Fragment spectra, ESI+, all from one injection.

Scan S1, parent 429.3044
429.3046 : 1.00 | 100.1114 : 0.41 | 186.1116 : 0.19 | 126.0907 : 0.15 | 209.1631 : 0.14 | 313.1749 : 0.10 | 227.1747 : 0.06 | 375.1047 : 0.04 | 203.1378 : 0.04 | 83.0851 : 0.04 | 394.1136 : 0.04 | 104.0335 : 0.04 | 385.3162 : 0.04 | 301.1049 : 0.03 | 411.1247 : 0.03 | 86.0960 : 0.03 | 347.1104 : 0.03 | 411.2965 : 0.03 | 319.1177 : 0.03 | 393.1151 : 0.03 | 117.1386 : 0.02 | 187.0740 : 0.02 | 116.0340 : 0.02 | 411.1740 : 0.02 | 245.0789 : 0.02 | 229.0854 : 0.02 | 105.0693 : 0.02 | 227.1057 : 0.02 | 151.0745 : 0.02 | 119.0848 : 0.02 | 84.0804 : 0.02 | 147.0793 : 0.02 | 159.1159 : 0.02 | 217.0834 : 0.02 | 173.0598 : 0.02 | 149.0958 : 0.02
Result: Ion C21H41N4O5+, likely [M+H]+ of C21H40N4O5; structure open. Estimated probability 0.72. Observed at 196 s.
Annotated peaks: 429.3046: C21H41N4O5+ (precursor); 229.0854: C14H13O3+; 227.1747: C12H23N2O2+; 227.1057: C15H15O2+; 209.1631: C12H21N2O+; 203.1378: C9H19N2O3+; 187.0740: C12H11O2+; 186.1116: C9H16NO3+; 159.1159: C12H15+; 151.0745: C9H11O2+; 149.0958: C10H13O+; 147.0793: C10H11O+; 126.0907: C7H12NO+; 119.0848: C9H11+; 117.1386: C6H17N2+; 116.0340: C4H6NO3+; 105.0693: C8H9+; 104.0335: C3H6NO3+; 100.1114: C6H14N+; 86.0960: C5H12N+; 84.0804: C5H10N+; 83.0851: C6H11+

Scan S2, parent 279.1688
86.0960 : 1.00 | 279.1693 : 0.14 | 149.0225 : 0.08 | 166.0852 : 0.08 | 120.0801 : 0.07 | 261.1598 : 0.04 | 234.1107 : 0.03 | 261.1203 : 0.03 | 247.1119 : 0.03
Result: [M+H]+ of C15H22N2O3; a weak lead is H-Leu-Phe-OH, CC(C)CC(N)C(=O)NC(Cc1ccccc1)C(=O)O or something close to it. Estimated probability 0.58. Observed at 197 s.
Chance of each structure for C15H22N2O3 [M+H]+: H-Leu-Phe-OH, CC(C)CC(N)C(=O)NC(Cc1ccccc1)C(=O)O: 0.26; H-Ile-Phe, CCC(C)C(N)C(=O)NC(Cc1ccccc1)C(=O)O: 0.07; none of these: 0.67
Annotated peaks: 279.1693: C15H23N2O3+ (precursor); 166.0852: C9H12NO2+; 149.0225: C8H5O3+; 120.0801: C8H10N+; 86.0960: C5H12N+

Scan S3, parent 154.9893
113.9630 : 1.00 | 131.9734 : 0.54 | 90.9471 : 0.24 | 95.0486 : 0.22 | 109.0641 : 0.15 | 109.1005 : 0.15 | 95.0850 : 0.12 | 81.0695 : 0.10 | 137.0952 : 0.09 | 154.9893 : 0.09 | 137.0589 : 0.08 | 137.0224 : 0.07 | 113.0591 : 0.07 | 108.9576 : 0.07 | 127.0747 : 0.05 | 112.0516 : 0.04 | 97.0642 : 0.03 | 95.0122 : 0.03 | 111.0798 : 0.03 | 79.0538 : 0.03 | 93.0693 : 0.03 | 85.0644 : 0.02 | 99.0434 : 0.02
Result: Reads as iron adduct ion (FeC4H7N2O+). Estimated probability 0.92. Observed at 198 s.

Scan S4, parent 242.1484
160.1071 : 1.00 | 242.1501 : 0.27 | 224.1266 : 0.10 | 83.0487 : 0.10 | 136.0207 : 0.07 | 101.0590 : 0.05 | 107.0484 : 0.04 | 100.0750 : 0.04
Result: Tentative formulas, best first: C11H20N3O3+, score 0.86. If right, neutral C11H19N3O3, [M+H]+. Assuming C11H20N3O3+: main product ions: 160.1071 C6H14N3O2+, 107.0484 C7H7O+, 101.0590 C5H9O2+, 100.0750 C5H10NO+, 83.0487 C5H7O+. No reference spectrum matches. Observed at 198 s.

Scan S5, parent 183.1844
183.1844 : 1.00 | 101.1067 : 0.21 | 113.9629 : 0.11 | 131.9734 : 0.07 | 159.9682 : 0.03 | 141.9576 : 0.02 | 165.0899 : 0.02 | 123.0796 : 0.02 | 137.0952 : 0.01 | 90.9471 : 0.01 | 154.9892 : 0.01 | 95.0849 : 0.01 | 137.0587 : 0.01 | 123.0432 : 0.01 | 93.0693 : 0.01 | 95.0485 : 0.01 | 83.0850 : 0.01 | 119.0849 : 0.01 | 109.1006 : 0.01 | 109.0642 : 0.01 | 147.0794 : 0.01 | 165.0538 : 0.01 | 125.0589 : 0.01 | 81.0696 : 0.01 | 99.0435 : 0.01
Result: Ion C11H23N2+, likely [M+H]+ of C11H22N2; structure open. Observed at 198 s.

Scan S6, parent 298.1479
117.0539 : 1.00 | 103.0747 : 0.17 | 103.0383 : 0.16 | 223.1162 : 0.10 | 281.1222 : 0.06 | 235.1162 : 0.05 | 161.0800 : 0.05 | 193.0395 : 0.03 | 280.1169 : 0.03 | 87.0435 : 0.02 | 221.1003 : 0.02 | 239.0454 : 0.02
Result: [M+NH4]+ of C11H20O8; best candidate, uncertain: COC(=O)COCCOCCOCCOCC(=O)O. Likely class: Carboxylic acids and derivatives. Estimated probability 0.57. Observed at 199 s.
Chance of each structure for C11H20O8 [M+NH4]+: COC(=O)COCCOCCOCCOCC(=O)O: 0.57; none of these: 0.43
Annotated peaks: 281.1222: C11H21O8+ loss of NH3; 235.1162: C10H19O6+ loss of CH5NO2; 223.1162: C9H19O6+ loss of C2H5NO2; 161.0800: C7H13O4+; 117.0539: C5H9O3+; 103.0747: C5H11O2+; 103.0383: C4H7O3+

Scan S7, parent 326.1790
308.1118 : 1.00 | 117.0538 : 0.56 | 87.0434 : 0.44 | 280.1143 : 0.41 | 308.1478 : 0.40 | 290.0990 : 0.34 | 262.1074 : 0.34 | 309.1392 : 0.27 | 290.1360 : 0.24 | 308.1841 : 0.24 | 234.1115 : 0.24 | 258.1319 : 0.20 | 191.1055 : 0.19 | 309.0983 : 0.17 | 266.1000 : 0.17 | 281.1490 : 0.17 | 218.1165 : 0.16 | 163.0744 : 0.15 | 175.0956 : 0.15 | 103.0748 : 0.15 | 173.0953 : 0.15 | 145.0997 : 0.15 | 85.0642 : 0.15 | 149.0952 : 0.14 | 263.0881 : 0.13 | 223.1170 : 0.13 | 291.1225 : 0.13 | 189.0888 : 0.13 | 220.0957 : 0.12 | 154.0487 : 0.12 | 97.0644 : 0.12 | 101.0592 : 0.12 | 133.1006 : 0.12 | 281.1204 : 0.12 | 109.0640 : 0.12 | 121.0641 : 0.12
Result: Small ions: 154.0487 C7H8NO3+, 149.0952 C10H13O+, 133.1006 C10H13+, 121.0641 C8H9O+, 117.0538 C5H9O3+, 109.0640 C7H9O+, 103.0748 C5H11O2+, 101.0592 C5H9O2+, 97.0644 C6H9O+, 87.0434 C4H7O2+, 85.0642 C5H9O+. No formula scored well. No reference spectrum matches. Observed at 199 s.

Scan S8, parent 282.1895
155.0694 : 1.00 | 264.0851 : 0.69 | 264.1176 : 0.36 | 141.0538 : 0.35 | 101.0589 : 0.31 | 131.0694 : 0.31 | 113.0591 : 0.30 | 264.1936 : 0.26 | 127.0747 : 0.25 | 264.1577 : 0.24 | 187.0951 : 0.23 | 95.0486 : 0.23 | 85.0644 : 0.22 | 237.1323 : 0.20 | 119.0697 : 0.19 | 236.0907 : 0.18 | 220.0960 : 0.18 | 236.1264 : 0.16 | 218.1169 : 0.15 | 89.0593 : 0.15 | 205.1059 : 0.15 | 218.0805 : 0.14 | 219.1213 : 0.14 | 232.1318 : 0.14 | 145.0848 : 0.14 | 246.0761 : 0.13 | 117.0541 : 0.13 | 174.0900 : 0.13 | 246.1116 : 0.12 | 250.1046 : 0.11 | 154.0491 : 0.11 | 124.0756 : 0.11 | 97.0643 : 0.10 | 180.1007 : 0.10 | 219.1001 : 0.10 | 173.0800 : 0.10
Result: Best ion formula, uncertain: C12H28NO6+. This ion alone may not settle the call. Estimated probability 0.56. Observed at 199 s.
Annotated peaks: 237.1323: C10H21O6+ loss of C2H7N; 219.1213: C10H19O5+ loss of C2H9NO; 205.1059: C9H17O5+ loss of C3H11NO; 187.0951: C9H15O4+ loss of C3H13NO2; 180.1007: C10H14NO2+; 155.0694: C8H11O3+; 145.0848: C7H13O3+; 141.0538: C7H9O3+; 131.0694: C6H11O3+; 127.0747: C7H11O2+; 124.0756: C7H10NO+; 119.0697: C5H11O3+; 117.0541: C5H9O3+; 113.0591: C6H9O2+; 101.0589: C5H9O2+; 97.0643: C6H9O+; 95.0486: C6H7O+; 89.0593: C4H9O2+; 85.0644: C5H9O+

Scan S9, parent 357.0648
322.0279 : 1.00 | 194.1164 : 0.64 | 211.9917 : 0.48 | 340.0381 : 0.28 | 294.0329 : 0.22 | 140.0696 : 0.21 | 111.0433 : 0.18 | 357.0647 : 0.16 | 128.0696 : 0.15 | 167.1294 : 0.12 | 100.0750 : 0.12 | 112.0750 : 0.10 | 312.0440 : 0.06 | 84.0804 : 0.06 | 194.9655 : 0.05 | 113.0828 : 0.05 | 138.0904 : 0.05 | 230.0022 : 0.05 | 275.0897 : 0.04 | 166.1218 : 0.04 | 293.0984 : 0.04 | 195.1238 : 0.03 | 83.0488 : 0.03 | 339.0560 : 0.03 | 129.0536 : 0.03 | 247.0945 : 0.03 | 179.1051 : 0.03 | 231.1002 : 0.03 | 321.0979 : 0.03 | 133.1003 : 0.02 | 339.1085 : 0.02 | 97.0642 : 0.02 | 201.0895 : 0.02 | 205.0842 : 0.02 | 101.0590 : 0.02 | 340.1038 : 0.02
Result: Mass differences fit NH3 to 340.0381, H2O + NH3 to 322.0279. Tentative formulas, best first: C15H18ClN2O4S+, score 0.54; C14H18N2O5PS+, score 0.43. If right, neutral C15H17ClN2O4S, [M+H]+. Assuming C15H18ClN2O4S+: fragment formulas: 340.0381 C15H15ClNO4S+, 322.0279 C15H13ClNO3S+, 312.0440 C14H15ClNO3S+, 294.0329 C14H13ClNO2S+, 230.0022 C9H9ClNO2S+, 211.9917 C9H7ClNOS+, 194.9655 C9H4ClOS+, 194.1164 C11H16NO2+, 140.0696 C7H10NO2+, 138.0904 C8H12NO+, 128.0696 C6H10NO2+, 112.0750 C6H10NO+, 111.0433 C6H7O2+, 100.0750 C5H10NO+, 84.0804 C5H10N+. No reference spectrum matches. Observed at 200 s.

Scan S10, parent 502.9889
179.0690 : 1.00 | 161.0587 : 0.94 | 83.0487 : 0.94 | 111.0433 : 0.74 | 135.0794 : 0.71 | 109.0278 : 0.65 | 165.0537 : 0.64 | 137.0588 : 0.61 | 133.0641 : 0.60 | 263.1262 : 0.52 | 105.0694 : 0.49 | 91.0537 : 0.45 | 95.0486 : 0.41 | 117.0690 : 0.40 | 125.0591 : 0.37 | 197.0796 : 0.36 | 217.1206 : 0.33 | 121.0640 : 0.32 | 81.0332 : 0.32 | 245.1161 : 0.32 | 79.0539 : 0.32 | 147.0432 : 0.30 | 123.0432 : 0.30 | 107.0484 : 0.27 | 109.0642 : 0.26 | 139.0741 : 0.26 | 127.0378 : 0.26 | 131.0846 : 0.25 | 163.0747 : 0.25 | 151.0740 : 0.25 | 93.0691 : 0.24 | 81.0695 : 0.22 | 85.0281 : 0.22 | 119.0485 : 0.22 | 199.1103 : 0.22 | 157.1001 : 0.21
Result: Small ions: 157.1001 C12H13+, 137.0588 C8H9O2+, 135.0794 C9H11O+, 131.0846 C10H11+, 127.0378 C6H7O3+, 125.0591 C7H9O2+, 123.0432 C7H7O2+, 121.0640 C8H9O+, 117.0690 C9H9+, 111.0433 C6H7O2+, 109.0642 C7H9O+, 109.0278 C6H5O2+, 107.0484 C7H7O+, 105.0694 C8H9+, 95.0486 C6H7O+, 93.0691 C7H9+, 91.0537 C7H7+, 85.0281 C4H5O2+, 83.0487 C5H7O+, 81.0695 C6H9+, 81.0332 C5H5O+, 79.0539 C6H7+. Often a marker: 91.0537 (benzyl or tropylium); isomers are possible. No formula scored well. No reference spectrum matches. Observed at 201 s.

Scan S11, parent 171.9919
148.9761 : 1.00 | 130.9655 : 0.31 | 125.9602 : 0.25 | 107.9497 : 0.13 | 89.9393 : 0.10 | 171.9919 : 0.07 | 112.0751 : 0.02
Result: Reads as inorganic or metal-containing ion. Estimated probability 0.80. Observed at 203 s.

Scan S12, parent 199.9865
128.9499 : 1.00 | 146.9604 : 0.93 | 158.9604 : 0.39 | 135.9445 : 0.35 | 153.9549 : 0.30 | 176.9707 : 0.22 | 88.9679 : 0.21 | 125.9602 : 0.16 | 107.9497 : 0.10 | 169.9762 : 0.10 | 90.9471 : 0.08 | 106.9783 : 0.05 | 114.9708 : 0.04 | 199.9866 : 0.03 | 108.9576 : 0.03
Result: Reads as inorganic or metal-containing ion. Estimated probability 0.80. Observed at 205 s.

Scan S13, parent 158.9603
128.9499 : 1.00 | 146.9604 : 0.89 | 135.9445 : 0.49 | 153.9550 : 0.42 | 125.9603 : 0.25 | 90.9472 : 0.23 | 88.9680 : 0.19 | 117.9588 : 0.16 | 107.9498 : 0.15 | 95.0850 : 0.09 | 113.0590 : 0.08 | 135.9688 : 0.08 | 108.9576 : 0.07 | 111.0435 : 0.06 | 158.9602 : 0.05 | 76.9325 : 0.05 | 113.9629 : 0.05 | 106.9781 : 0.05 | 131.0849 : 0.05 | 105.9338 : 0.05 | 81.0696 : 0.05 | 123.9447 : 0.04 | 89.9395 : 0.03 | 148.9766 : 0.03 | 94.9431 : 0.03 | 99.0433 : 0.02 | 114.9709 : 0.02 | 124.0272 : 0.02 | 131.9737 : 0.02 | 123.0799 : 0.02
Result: Reads as inorganic or metal-containing ion. Estimated probability 0.80. Observed at 206 s.

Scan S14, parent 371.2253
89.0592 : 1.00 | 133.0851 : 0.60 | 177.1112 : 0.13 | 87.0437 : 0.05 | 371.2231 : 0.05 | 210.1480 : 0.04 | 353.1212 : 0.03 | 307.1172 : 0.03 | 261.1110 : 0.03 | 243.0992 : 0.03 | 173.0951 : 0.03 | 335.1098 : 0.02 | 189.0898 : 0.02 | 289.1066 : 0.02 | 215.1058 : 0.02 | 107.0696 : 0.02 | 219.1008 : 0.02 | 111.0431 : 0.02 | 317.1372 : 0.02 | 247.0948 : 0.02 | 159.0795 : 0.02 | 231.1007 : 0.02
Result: [M+H]+ of C16H34O9; best candidate, uncertain: Octaethylene glycol, OCCOCCOCCOCCOCCOCCOCCOCCO. Estimated probability 0.64. Observed at 207 s.
Chance of each structure for C16H34O9 [M+H]+: Octaethylene glycol, OCCOCCOCCOCCOCCOCCOCCOCCO: 0.64; none of these: 0.36
Annotated peaks: 371.2231: C16H35O9+ (precursor); 177.1112: C8H17O4+; 133.0851: C6H13O3+; 89.0592: C4H9O2+; 87.0437: C4H7O2+

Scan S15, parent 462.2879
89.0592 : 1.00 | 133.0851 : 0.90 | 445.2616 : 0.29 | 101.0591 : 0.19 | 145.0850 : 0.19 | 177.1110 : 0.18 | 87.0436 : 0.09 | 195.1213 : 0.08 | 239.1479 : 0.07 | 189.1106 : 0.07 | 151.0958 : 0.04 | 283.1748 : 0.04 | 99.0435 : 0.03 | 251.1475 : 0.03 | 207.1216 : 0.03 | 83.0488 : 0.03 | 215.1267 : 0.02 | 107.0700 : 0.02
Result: [M+NH4]+ of C19H40O11; a weak lead is OCCOCCOCCOCCOCCOCCOCCOCCOCCOCO or something close to it. Estimated probability 0.50. Observed at 207 s.
Chance of each structure for C19H40O11 [M+NH4]+: OCCOCCOCCOCCOCCOCCOCCOCCOCC(O)CO (in silico): 0.08; OCCOCCOCCOCCOCCOCCOCCOCCOCCOCO: 0.03; none of these: 0.89
Annotated peaks: 445.2616: C19H41O11+ loss of NH3; 239.1479: C10H23O6+; 195.1213: C8H19O5+; 189.1106: C9H17O4+; 177.1110: C8H17O4+; 151.0958: C6H15O4+; 145.0850: C7H13O3+; 133.0851: C6H13O3+; 101.0591: C5H9O2+; 89.0592: C4H9O2+; 87.0436: C4H7O2+

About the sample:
Source given for the study: environmental samples
Mass spectrometer: Q Exactive
Extract: PPL solid-phase extraction
Material: seawater dissolved organic matter
Bloom: 3
Setting: BEAST 2018 mesocosm experiment
Title: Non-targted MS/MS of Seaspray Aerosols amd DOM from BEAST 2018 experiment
Tags: DOM, Seaspray, Aerosol
